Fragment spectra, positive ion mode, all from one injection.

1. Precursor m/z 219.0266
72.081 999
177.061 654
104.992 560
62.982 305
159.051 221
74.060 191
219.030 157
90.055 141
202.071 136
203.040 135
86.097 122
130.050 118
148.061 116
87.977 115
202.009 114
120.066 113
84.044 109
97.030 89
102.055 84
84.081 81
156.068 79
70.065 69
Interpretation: Fragments with one fitting formula: 130.050 C5H8NO3+, 102.055 C4H8NO2+, 97.030 C5H5O2+, 90.055 C3H8NO2+, 84.044 C4H6NO+, 74.060 C3H8NO+, 70.065 C4H8N+. Retention 0.3 min.

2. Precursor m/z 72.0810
55.055 999 C4H7+ loss of NH3
72.081 652 precursor
57.058 276
59.522 210
56.058 64
68.527 60
56.050 51 C3H6N+ loss of CH4
58.998 41
Interpretation: Ion formula probably C4H10N+. Possibly formed in the source. Retention 0.3 min.

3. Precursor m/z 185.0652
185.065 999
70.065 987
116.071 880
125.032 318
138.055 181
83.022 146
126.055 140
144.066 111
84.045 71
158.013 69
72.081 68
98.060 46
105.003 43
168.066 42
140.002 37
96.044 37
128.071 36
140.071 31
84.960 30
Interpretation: Fragments with one fitting formula: 116.071 C5H10NO2+, 84.045 C4H6NO+. Retention 0.3 min.

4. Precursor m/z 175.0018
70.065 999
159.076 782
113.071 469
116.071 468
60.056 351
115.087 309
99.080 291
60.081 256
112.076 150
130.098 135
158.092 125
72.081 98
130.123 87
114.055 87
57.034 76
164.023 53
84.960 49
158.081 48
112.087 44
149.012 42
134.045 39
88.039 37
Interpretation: Unknown. Retention 0.3 min.

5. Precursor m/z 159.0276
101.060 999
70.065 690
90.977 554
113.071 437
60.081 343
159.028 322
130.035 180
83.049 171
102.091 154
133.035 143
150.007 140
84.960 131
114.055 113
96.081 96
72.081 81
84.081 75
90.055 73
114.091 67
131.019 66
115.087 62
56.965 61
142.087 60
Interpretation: No confident match or formula. Retention 0.3 min.

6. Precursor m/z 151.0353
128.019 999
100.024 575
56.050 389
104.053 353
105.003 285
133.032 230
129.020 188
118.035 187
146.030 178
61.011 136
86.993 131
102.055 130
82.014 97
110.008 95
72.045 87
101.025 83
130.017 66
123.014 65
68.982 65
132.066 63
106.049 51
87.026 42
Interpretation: Likely magnesium adduct ion: MgC5H7N2O2+. This scan alone may not settle the call. Retention 0.3 min.

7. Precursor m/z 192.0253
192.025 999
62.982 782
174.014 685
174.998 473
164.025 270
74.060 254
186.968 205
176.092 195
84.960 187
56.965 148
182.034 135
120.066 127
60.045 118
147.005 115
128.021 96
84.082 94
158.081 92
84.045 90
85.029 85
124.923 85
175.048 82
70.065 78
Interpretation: Losses from the precursor: NH3 to 174.998, H2O to 174.014, C5H7NO3 to 62.982. Fragments with one fitting formula: 85.029 C4H5O2+, 84.045 C4H6NO+. Retention 0.4 min.

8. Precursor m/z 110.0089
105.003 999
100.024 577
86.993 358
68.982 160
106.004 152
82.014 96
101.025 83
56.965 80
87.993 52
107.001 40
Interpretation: Likely magnesium adduct ion: MgC3H4NO2+. Retention 0.4 min.

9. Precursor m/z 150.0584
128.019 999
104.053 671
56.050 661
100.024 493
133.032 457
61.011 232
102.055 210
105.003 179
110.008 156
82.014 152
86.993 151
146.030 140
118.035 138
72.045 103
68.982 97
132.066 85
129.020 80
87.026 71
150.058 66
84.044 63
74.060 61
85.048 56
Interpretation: Composition C5H12NO2S+; not identified further. Retention 0.4 min.

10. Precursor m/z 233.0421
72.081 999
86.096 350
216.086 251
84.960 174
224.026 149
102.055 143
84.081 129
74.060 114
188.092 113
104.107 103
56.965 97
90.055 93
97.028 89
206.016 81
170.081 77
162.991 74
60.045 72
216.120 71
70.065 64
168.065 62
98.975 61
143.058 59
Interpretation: Fragments with one fitting formula: 102.055 C4H8NO2+, 90.055 C3H8NO2+, 84.081 C5H10N+, 74.060 C3H8NO+, 72.081 C4H10N+, 70.065 C4H8N+, 60.045 C2H6NO+. Retention 0.4 min.

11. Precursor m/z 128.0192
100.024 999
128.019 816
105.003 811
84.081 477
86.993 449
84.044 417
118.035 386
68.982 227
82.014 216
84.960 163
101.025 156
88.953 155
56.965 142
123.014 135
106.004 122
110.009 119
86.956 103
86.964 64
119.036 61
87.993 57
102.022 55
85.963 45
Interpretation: Likely magnesium adduct ion: MgC3H6NO3+. Retention 0.4 min.

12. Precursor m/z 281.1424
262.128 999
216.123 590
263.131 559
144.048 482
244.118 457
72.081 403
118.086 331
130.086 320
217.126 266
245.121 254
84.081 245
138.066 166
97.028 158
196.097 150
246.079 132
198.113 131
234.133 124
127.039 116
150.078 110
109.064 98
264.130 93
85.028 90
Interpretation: Losses from the precursor: H2O to 263.131, 2 H2O to 245.121. Fragments with one fitting formula: 84.081 C5H10N+, 72.081 C4H10N+. Commonly read as 84.081 (lysine or pipecolate immonium), though other structures fit. Retention 0.4 min.

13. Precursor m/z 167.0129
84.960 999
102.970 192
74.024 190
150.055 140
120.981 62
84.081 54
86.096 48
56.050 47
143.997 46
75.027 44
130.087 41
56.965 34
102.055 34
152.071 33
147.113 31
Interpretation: Likely calcium adduct ion: CaC5H7N2O2+. This scan alone may not settle the call. Retention 0.4 min.

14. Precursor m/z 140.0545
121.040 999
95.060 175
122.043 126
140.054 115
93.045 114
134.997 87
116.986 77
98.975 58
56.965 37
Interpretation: Tentatively Urocanic acid, O=C(O)C=Cc1cnc[nH]1 (C6H6N2O2, [M+H]+). What was isolated is the M+1 isotope of that ion. Retention 0.4 min.

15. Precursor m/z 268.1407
137.046 999 C7H7NO2+•
86.096 124 C5H12N+
132.102 120 C6H14NO2+
138.050 49
110.071 47
152.057 38
Interpretation: Ion formula probably C10H22NO7+. This ion alone may not settle the call. Retention 0.4 min.

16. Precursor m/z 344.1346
326.123 999 C15H20NO7+ loss of H2O
308.112 631 C15H18NO6+ loss of 2 H2O
280.118 508 C14H18NO5+ loss of CH2O2 + H2O
165.055 450 C9H9O3+
182.082 400 C9H12NO3+
148.076 373 C9H10NO+
136.076 354 C8H10NO+
136.062 272
327.126 193
194.082 185 C10H12NO3+
123.044 146 C7H7O2+
260.091 137 C14H14NO4+ loss of CH8O4
127.039 130 C6H7O3+
309.115 128
97.028 123 C5H5O2+
147.044 120 C9H7O2+
107.049 112 C7H7O+
70.065 109 C4H8N+
144.066 102 C6H10NO3+
86.097 102 C5H12N+
72.081 93 C4H10N+
281.121 91
Interpretation: Likely N-Fructosyl tyrosine, O=C(O)C(Cc1ccc(O)cc1)NCC1(O)OC(CO)C(O)C1O or a close isomer (C15H21NO8, [M+H]+). Likely class: Carboxylic acids and derivatives. Retention 0.4 min.
Chance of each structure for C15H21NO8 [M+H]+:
- N-Fructosyl tyrosine, O=C(O)C(Cc1ccc(O)cc1)NCC1(O)OC(CO)C(O)C1O 27%
- N-(1-deoxy-fructopyranos-1-yl)-tyrosine betaine, O=C(O)C(Cc1ccc(O)cc1)NCC1(O)OCC(O)C(O)C1O 15%
- O=C(O)C(Cc1ccc(O)cc1)NCC(=O)C(O)C(O)C(O)CO 3%
- something else 55%

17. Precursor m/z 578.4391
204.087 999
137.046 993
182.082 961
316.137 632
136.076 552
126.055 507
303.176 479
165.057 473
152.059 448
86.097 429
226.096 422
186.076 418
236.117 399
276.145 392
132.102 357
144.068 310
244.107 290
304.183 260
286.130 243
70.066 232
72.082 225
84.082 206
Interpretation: Fragments with one fitting formula: 86.097 C5H12N+, 84.082 C5H10N+, 72.082 C4H10N+, 70.066 C4H8N+. Commonly read as 86.097 (leucine or isoleucine immonium), 84.082 (lysine or pipecolate immonium), 70.066 (proline immonium), though other structures fit. Retention 0.4 min.

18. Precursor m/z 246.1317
86.097 999 C5H12N+
200.128 397 C10H18NO3+ loss of CH2O2
72.081 312 C4H10N+
228.122 210 C11H18NO4+ loss of H2O
246.133 124 precursor
131.058 115
182.118 114 C10H16NO2+ loss of CH2O2 + H2O
148.061 71 C5H10NO4+ loss of C6H10O
129.102 69
70.065 64 C4H8N+
84.045 64 C4H6NO+
116.071 57 C5H10NO2+
84.081 55 C5H10N+
218.139 52 C10H20NO4+ loss of CO
183.112 51
87.032 48
201.132 48
118.086 46 C5H12NO2+
230.139 42
229.120 42
87.100 38
130.087 37
Interpretation: Likely formula C11H19NO5 ([M+H]+, ion C11H20NO5+). Likely class: Carboxylic acids and derivatives. Retention 0.5 min.

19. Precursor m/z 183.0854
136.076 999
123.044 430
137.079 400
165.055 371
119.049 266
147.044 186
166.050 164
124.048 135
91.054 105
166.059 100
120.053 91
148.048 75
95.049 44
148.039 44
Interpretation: [M+H]+ of C9H11NO3, probably Tyrosine, NC(Cc1ccc(O)cc1)C(=O)O. Likely class: Carboxylic acids and derivatives. What was isolated is the M+1 isotope of that ion. Retention 0.5 min.

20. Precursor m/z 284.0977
152.057 999 C5H6N5O+
153.041 416 C5H5N4O2+
70.065 139 C4H8N+
116.071 60 C5H10NO2+
153.060 53
169.097 51 C8H13N2O2+
187.108 50
141.103 46 C7H13N2O+
110.071 38
72.081 37
84.081 35
74.060 32
137.046 31
85.028 31
136.076 31
86.097 30
Interpretation: Tentatively Guanosine, Nc1nc2c(ncn2C2OC(CO)C(O)C2O)c(=O)[nH]1 (C10H13N5O5, [M+H]+). Likely class: Purine nucleosides. Retention 0.5 min.
Chance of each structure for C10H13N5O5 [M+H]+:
- Guanosine, Nc1nc2c(ncn2C2OC(CO)C(O)C2O)c(=O)[nH]1 65%
- something else 35%

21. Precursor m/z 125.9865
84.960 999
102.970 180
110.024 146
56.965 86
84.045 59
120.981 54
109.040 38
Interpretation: Likely calcium adduct ion: CaC3H4NO2+. Retention 0.5 min.

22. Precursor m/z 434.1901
434.190 999 precursor
169.097 402 C8H13N2O2+
201.070 239
72.081 207 C4H10N+
127.087 148 C6H11N2O+
323.157 109 C12H27N4O2S2+
70.065 85 C4H8N+
416.178 59 C17H30N5O3S2+ loss of H2O
137.046 53
306.130 52 C12H24N3O2S2+
257.197 49 C12H25N4O2+
392.179 46 C15H30N5O3S2+ loss of C2H2O
272.142 44 C12H22N3O2S+
86.097 44 C5H12N+
112.040 43 C5H6NO2+
183.113 42 C9H15N2O2+
240.171 42 C12H22N3O2+
170.101 39
84.081 38 C5H10N+
112.112 38 C7H14N+
235.057 37
151.087 35 C8H11N2O+
Interpretation: Likely formula C17H31N5O4S2 ([M+H]+, ion C17H32N5O4S2+). Likely class: Carboxylic acids and derivatives. Retention 0.5 min.

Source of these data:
Sample origin: Mus musculus
MS platform: Q-Exactive
Study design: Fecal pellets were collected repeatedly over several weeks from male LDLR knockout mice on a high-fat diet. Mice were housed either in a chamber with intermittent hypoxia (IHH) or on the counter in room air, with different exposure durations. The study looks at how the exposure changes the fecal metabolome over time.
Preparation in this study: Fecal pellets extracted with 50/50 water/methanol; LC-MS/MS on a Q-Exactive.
Run details: medium: high-fat diet; time: collection 17; latitude and longitude as deposited: 32.84 N, 117.26 W; cage: 4; material: feces; dose: 8 weeks; extract: 50/50 water/methanol; genotype: LDLR knockout; treatment: room air control; setting: On counter
Dataset: Mouse Fecal Metabolites
MassIVE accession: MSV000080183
